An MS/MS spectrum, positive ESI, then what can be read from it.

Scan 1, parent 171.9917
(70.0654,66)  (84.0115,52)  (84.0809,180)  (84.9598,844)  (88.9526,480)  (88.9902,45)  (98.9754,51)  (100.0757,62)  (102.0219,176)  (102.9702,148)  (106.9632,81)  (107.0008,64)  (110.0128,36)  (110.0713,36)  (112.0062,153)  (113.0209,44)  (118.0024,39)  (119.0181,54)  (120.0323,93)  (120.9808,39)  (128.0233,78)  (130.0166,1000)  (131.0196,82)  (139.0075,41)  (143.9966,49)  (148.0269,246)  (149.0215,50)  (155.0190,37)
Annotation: Reads as inorganic or metal-containing ion. A better scan would help confirm this. It comes off at 14 s.

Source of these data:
Source: Mus musculus
Mass spectrometer: Q Exactive
Sample: strain: C57BL/6N; method: C18 UHPLC, Q Exactive, positive mode; material: feces
Data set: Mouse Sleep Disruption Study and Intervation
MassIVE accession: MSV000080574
